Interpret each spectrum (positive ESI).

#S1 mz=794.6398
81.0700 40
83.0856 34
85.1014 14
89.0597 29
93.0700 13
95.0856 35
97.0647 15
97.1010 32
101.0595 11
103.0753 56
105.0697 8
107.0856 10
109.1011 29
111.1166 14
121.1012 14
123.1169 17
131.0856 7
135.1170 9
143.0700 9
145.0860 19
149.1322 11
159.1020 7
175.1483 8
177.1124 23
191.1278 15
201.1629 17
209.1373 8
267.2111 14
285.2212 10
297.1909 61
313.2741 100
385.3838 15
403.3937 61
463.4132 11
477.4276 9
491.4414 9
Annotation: Small ions: 159.1020 C8H15O3+, 149.1322 C11H17+, 145.0860 C7H13O3+, 135.1170 C10H15+, 131.0856 C10H11+, 123.1169 C9H15+, 121.1012 C9H13+, 111.1166 C8H15+, 109.1011 C8H13+, 107.0856 C8H11+, 105.0697 C8H9+, 103.0753 C5H11O2+, 97.1010 C7H13+, 97.0647 C6H9O+, 95.0856 C7H11+, 93.0700 C7H9+, 89.0597 C4H9O2+, 85.1014 C6H13+, 83.0856 C6H11+, 81.0700 C6H9+. Commonly read as 89.0597 (polyethylene glycol unit), though other structures fit. Observed at 10.5 min.

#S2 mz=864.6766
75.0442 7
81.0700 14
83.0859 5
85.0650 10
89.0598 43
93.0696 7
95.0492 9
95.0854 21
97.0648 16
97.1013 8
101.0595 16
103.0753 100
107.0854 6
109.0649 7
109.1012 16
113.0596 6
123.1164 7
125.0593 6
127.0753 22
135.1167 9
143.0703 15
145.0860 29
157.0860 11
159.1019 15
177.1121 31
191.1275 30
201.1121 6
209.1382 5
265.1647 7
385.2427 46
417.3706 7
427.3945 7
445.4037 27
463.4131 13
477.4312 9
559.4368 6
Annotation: Small ions: 159.1019 C8H15O3+, 157.0860 C8H13O3+, 145.0860 C7H13O3+, 143.0703 C7H11O3+, 135.1167 C10H15+, 127.0753 C7H11O2+, 123.1164 C9H15+, 113.0596 C6H9O2+, 109.1012 C8H13+, 109.0649 C7H9O+, 107.0854 C8H11+, 103.0753 C5H11O2+, 97.1013 C7H13+, 97.0648 C6H9O+, 95.0854 C7H11+, 95.0492 C6H7O+, 93.0696 C7H9+, 89.0598 C4H9O2+, 85.0650 C5H9O+, 83.0859 C6H11+, 81.0700 C6H9+, 75.0442 C3H7O2+. Commonly read as 89.0598 (polyethylene glycol unit), though other structures fit. Observed at 10.7 min.

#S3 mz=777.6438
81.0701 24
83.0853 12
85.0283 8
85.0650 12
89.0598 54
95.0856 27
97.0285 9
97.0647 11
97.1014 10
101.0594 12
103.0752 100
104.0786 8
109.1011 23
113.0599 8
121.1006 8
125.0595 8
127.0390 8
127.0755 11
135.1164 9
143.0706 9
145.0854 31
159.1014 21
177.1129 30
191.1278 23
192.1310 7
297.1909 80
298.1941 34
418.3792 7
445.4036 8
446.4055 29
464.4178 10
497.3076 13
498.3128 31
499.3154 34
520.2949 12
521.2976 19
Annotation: Small ions: 143.0706 C7H11O3+, 135.1164 C10H15+, 127.0755 C7H11O2+, 127.0390 C6H7O3+, 121.1006 C9H13+, 113.0599 C6H9O2+, 109.1011 C8H13+, 103.0752 C5H11O2+, 97.1014 C7H13+, 97.0647 C6H9O+, 97.0285 C5H5O2+, 95.0856 C7H11+, 89.0598 C4H9O2+, 85.0650 C5H9O+, 85.0283 C4H5O2+, 83.0853 C6H11+, 81.0701 C6H9+. Commonly read as 89.0598 (polyethylene glycol unit), though other structures fit. Observed at 10.7 min.

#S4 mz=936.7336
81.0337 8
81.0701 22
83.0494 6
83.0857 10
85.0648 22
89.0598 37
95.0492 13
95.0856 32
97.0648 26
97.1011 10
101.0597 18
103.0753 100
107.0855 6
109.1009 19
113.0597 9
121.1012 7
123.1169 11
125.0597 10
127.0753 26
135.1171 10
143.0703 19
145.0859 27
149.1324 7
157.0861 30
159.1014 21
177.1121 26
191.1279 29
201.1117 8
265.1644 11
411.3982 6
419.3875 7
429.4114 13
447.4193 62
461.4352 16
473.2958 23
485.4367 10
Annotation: Small ions: 157.0861 C8H13O3+, 149.1324 C11H17+, 145.0859 C7H13O3+, 143.0703 C7H11O3+, 135.1171 C10H15+, 127.0753 C7H11O2+, 125.0597 C7H9O2+, 123.1169 C9H15+, 121.1012 C9H13+, 113.0597 C6H9O2+, 109.1009 C8H13+, 107.0855 C8H11+, 103.0753 C5H11O2+, 101.0597 C5H9O2+, 97.1011 C7H13+, 97.0648 C6H9O+, 95.0856 C7H11+, 95.0492 C6H7O+, 89.0598 C4H9O2+, 85.0648 C5H9O+, 83.0857 C6H11+, 83.0494 C5H7O+, 81.0701 C6H9+, 81.0337 C5H5O+. Commonly read as 89.0598 (polyethylene glycol unit), though other structures fit. Observed at 10.8 min.

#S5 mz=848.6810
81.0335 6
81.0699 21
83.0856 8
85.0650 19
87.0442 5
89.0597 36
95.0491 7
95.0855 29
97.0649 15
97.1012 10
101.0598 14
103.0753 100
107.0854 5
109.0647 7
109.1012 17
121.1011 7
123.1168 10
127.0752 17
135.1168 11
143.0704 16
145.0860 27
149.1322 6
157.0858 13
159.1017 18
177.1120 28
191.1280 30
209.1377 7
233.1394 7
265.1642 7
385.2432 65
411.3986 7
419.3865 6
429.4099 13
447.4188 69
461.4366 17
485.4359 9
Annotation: Small ions: 159.1017 C8H15O3+, 157.0858 C8H13O3+, 149.1322 C11H17+, 145.0860 C7H13O3+, 143.0704 C7H11O3+, 135.1168 C10H15+, 123.1168 C9H15+, 121.1011 C9H13+, 109.1012 C8H13+, 109.0647 C7H9O+, 107.0854 C8H11+, 103.0753 C5H11O2+, 101.0598 C5H9O2+, 97.1012 C7H13+, 97.0649 C6H9O+, 95.0855 C7H11+, 95.0491 C6H7O+, 89.0597 C4H9O2+, 87.0442 C4H7O2+, 85.0650 C5H9O+, 83.0856 C6H11+, 81.0699 C6H9+, 81.0335 C5H5O+. Commonly read as 89.0597 (polyethylene glycol unit), though other structures fit. Observed at 10.8 min.

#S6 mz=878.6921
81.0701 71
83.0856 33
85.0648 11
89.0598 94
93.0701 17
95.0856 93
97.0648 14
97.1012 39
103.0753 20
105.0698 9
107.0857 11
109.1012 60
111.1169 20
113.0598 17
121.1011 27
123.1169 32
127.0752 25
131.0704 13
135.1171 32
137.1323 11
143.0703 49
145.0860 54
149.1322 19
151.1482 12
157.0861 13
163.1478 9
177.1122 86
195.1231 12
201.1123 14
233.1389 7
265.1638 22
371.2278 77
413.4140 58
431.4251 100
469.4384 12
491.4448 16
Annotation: Small ions: 163.1478 C12H19+, 157.0861 C8H13O3+, 151.1482 C11H19+, 149.1322 C11H17+, 145.0860 C7H13O3+, 143.0703 C7H11O3+, 137.1323 C10H17+, 135.1171 C10H15+, 131.0704 C6H11O3+, 123.1169 C9H15+, 121.1011 C9H13+, 113.0598 C6H9O2+, 111.1169 C8H15+, 109.1012 C8H13+, 107.0857 C8H11+, 105.0698 C8H9+, 103.0753 C5H11O2+, 97.1012 C7H13+, 97.0648 C6H9O+, 95.0856 C7H11+, 93.0701 C7H9+, 89.0598 C4H9O2+, 85.0648 C5H9O+, 83.0856 C6H11+, 81.0701 C6H9+. Commonly read as 89.0598 (polyethylene glycol unit), though other structures fit. Observed at 10.8 min.

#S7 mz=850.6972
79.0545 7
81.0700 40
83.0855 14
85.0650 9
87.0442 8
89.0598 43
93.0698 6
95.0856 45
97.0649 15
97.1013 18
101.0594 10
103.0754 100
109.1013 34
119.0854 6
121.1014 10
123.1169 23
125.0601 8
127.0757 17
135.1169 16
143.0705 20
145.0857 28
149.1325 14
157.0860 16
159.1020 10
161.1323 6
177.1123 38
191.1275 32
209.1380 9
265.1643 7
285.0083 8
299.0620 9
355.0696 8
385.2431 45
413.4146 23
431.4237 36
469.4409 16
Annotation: Small ions: 161.1323 C12H17+, 159.1020 C8H15O3+, 157.0860 C8H13O3+, 149.1325 C11H17+, 143.0705 C7H11O3+, 135.1169 C10H15+, 127.0757 C7H11O2+, 125.0601 C7H9O2+, 123.1169 C9H15+, 121.1014 C9H13+, 119.0854 C9H11+, 109.1013 C8H13+, 103.0754 C5H11O2+, 97.1013 C7H13+, 97.0649 C6H9O+, 95.0856 C7H11+, 93.0698 C7H9+, 89.0598 C4H9O2+, 87.0442 C4H7O2+, 85.0650 C5H9O+, 83.0855 C6H11+, 81.0700 C6H9+, 79.0545 C6H7+. Commonly read as 89.0598 (polyethylene glycol unit), though other structures fit. Observed at 10.8 min.

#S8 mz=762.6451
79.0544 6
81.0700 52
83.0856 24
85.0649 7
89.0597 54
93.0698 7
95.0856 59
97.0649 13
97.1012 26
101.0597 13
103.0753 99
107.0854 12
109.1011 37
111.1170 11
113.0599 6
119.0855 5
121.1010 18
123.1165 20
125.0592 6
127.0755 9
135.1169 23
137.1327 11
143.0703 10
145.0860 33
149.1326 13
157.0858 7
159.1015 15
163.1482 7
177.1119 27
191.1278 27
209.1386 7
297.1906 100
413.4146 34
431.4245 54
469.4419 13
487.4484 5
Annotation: Small ions: 163.1482 C12H19+, 159.1015 C8H15O3+, 157.0858 C8H13O3+, 149.1326 C11H17+, 145.0860 C7H13O3+, 143.0703 C7H11O3+, 137.1327 C10H17+, 135.1169 C10H15+, 127.0755 C7H11O2+, 123.1165 C9H15+, 121.1010 C9H13+, 119.0855 C9H11+, 113.0599 C6H9O2+, 111.1170 C8H15+, 109.1011 C8H13+, 107.0854 C8H11+, 103.0753 C5H11O2+, 101.0597 C5H9O2+, 97.1012 C7H13+, 97.0649 C6H9O+, 95.0856 C7H11+, 93.0698 C7H9+, 89.0597 C4H9O2+, 85.0649 C5H9O+, 83.0856 C6H11+, 81.0700 C6H9+, 79.0544 C6H7+. Commonly read as 89.0597 (polyethylene glycol unit), though other structures fit. Observed at 10.8 min.

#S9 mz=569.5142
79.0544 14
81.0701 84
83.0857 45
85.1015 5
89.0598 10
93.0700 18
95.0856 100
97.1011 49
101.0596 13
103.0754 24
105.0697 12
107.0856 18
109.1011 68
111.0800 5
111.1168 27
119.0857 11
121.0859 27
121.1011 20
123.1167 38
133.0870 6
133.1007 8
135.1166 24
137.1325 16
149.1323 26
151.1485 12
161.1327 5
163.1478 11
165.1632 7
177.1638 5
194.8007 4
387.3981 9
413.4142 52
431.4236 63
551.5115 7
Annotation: Best ion formula, uncertain: C35H69O5+. (p = 0.63). Observed at 10.9 min.
Peak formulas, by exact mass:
- 79.0544 C6H7+
- 81.0701 C6H9+
- 83.0857 C6H11+
- 85.1015 C6H13+
- 93.0700 C7H9+
- 95.0856 C7H11+
- 97.1011 C7H13+
- 101.0596 C5H9O2+
- 103.0754 C5H11O2+
- 105.0697 C8H9+
- 107.0856 C8H11+
- 109.1011 C8H13+
- 111.0800 C7H11O+
- 111.1168 C8H15+
- 119.0857 C9H11+
- 121.0859 C5H13O3+
- 121.1011 C9H13+
- 123.1167 C9H15+
- 133.1007 C10H13+
- 135.1166 C10H15+
- 137.1325 C10H17+
- 149.1323 C11H17+
- 151.1485 C11H19+
- 161.1327 C12H17+
- 163.1478 C12H19+
- 165.1632 C12H21+
- 177.1638 C13H21+

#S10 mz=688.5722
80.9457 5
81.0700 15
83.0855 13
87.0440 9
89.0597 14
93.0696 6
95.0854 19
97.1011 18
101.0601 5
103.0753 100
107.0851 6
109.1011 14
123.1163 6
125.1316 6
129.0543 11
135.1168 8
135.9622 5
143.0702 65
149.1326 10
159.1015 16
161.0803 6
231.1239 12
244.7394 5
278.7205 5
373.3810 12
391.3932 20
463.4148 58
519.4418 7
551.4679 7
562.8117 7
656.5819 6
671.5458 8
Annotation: Best ion formula, uncertain: C39H78NO8+. (p = 0.59). Observed at 10.9 min.
Peak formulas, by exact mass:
- 81.0700 C6H9+
- 83.0855 C6H11+
- 87.0440 C4H7O2+
- 93.0696 C7H9+
- 95.0854 C7H11+
- 97.1011 C7H13+
- 101.0601 C5H9O2+
- 103.0753 C5H11O2+
- 107.0851 C8H11+
- 109.1011 C8H13+
- 123.1163 C9H15+
- 125.1316 C9H17+
- 129.0543 C6H9O3+
- 135.1168 C10H15+
- 143.0702 C7H11O3+
- 149.1326 C11H17+
- 159.1015 C8H15O3+
- 161.0803 C7H13O4+
- 373.3810 C27H49+
- 391.3932 C27H51O+
- 671.5458 C39H75O8+

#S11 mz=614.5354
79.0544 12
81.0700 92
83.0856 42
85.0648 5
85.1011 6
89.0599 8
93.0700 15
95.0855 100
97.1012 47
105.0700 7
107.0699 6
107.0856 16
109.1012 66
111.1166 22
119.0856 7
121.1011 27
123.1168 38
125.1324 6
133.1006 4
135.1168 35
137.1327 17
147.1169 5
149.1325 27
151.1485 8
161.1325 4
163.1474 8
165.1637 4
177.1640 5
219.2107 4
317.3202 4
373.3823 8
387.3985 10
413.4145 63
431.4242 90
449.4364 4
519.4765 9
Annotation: Best ion formula, uncertain: C36H72NO6+. Observed at 10.9 min.
Peak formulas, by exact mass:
- 79.0544 C6H7+
- 81.0700 C6H9+
- 83.0856 C6H11+
- 85.0648 C5H9O+
- 85.1011 C6H13+
- 93.0700 C7H9+
- 95.0855 C7H11+
- 97.1012 C7H13+
- 105.0700 C8H9+
- 107.0699 C4H11O3+
- 107.0856 C8H11+
- 109.1012 C8H13+
- 111.1166 C8H15+
- 119.0856 C9H11+
- 121.1011 C9H13+
- 123.1168 C9H15+
- 125.1324 C9H17+
- 135.1168 C10H15+
- 137.1327 C10H17+
- 147.1169 C11H15+
- 149.1325 C11H17+
- 151.1485 C11H19+
- 163.1474 C12H19+
- 165.1637 C12H21+
- 177.1640 C13H21+
- 519.4765 C34H63O3+

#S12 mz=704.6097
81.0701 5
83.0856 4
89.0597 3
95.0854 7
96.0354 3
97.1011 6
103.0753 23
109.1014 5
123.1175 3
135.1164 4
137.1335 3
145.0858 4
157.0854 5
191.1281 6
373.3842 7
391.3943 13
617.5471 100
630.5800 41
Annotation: Small ions: 103.0753 C5H11O2+, 97.1011 C7H13+, 95.0854 C7H11+. Observed at 11.2 min.

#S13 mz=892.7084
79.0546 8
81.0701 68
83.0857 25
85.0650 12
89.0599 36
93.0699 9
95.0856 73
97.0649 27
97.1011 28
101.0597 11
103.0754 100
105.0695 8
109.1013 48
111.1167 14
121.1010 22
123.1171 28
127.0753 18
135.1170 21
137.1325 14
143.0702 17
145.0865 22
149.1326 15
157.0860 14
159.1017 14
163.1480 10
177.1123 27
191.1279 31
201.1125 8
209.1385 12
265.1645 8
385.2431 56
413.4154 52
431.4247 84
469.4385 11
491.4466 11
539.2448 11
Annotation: Small ions: 163.1480 C12H19+, 159.1017 C8H15O3+, 157.0860 C8H13O3+, 149.1326 C11H17+, 145.0865 C7H13O3+, 143.0702 C7H11O3+, 137.1325 C10H17+, 135.1170 C10H15+, 127.0753 C7H11O2+, 123.1171 C9H15+, 121.1010 C9H13+, 111.1167 C8H15+, 109.1013 C8H13+, 105.0695 C8H9+, 103.0754 C5H11O2+, 101.0597 C5H9O2+, 97.1011 C7H13+, 97.0649 C6H9O+, 95.0856 C7H11+, 93.0699 C7H9+, 89.0599 C4H9O2+, 85.0650 C5H9O+, 83.0857 C6H11+, 81.0701 C6H9+, 79.0546 C6H7+. Commonly read as 89.0599 (polyethylene glycol unit), though other structures fit. Observed at 11.3 min.

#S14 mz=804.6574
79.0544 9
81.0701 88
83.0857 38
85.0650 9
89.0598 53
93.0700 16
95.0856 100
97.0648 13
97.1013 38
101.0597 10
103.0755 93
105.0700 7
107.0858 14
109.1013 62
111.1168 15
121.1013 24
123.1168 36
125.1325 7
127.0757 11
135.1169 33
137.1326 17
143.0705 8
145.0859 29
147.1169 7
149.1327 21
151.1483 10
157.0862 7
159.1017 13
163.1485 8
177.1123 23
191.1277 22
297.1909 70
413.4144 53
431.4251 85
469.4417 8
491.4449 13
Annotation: Small ions: 163.1485 C12H19+, 159.1017 C8H15O3+, 157.0862 C8H13O3+, 151.1483 C11H19+, 149.1327 C11H17+, 147.1169 C11H15+, 145.0859 C7H13O3+, 143.0705 C7H11O3+, 137.1326 C10H17+, 135.1169 C10H15+, 127.0757 C7H11O2+, 125.1325 C9H17+, 123.1168 C9H15+, 121.1013 C9H13+, 111.1168 C8H15+, 109.1013 C8H13+, 107.0858 C8H11+, 105.0700 C8H9+, 103.0755 C5H11O2+, 101.0597 C5H9O2+, 97.1013 C7H13+, 97.0648 C6H9O+, 95.0856 C7H11+, 93.0700 C7H9+, 89.0598 C4H9O2+, 85.0650 C5H9O+, 83.0857 C6H11+, 81.0701 C6H9+, 79.0544 C6H7+. Commonly read as 89.0598 (polyethylene glycol unit), though other structures fit. Observed at 11.3 min.

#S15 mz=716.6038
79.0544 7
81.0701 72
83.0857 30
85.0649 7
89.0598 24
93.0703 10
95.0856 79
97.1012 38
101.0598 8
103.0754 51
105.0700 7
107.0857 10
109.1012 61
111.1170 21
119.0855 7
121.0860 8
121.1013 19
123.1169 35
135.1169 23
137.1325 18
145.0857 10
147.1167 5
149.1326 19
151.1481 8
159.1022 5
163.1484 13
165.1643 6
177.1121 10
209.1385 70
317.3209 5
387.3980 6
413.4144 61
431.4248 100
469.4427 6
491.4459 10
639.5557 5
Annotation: Small ions: 165.1643 C12H21+, 163.1484 C12H19+, 159.1022 C8H15O3+, 151.1481 C11H19+, 149.1326 C11H17+, 137.1325 C10H17+, 135.1169 C10H15+, 123.1169 C9H15+, 121.1013 C9H13+, 121.0860 C5H13O3+, 119.0855 C9H11+, 111.1170 C8H15+, 109.1012 C8H13+, 107.0857 C8H11+, 105.0700 C8H9+, 103.0754 C5H11O2+, 101.0598 C5H9O2+, 97.1012 C7H13+, 95.0856 C7H11+, 93.0703 C7H9+, 89.0598 C4H9O2+, 85.0649 C5H9O+, 83.0857 C6H11+, 81.0701 C6H9+, 79.0544 C6H7+. Commonly read as 89.0598 (polyethylene glycol unit), though other structures fit. Observed at 11.4 min.

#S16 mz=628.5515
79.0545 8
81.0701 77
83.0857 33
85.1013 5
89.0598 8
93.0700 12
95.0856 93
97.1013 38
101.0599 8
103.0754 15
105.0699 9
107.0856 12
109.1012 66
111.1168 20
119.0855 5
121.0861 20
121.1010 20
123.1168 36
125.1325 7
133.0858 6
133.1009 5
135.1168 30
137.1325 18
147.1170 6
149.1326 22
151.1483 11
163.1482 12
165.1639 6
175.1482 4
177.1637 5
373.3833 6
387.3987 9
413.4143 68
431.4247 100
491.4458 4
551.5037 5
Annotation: Best ion formula, uncertain: C37H74NO6+. (p = 0.69). Observed at 11.4 min.
Peak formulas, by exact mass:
- 79.0545 C6H7+
- 81.0701 C6H9+
- 83.0857 C6H11+
- 85.1013 C6H13+
- 93.0700 C7H9+
- 95.0856 C7H11+
- 97.1013 C7H13+
- 101.0599 C5H9O2+
- 103.0754 C5H11O2+
- 105.0699 C8H9+
- 107.0856 C8H11+
- 109.1012 C8H13+
- 111.1168 C8H15+
- 119.0855 C9H11+
- 121.0861 C5H13O3+
- 121.1010 C9H13+
- 123.1168 C9H15+
- 125.1325 C9H17+
- 133.1009 C10H13+
- 135.1168 C10H15+
- 137.1325 C10H17+
- 147.1170 C11H15+
- 149.1326 C11H17+
- 151.1483 C11H19+
- 163.1482 C12H19+
- 165.1639 C12H21+
- 177.1637 C13H21+
- 551.5037 C35H67O4+

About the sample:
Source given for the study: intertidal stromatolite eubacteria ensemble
MS platform: Q Exactive
Preparation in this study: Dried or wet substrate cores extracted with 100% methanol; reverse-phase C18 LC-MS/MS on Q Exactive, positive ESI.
Sample metadata: core depth: bottom; time: day 1; setting: Middle of pool; method: C18 reverse phase, positive ESI, Q Exactive; extract: methanol (100%); material: stromatolite substrate core
Study: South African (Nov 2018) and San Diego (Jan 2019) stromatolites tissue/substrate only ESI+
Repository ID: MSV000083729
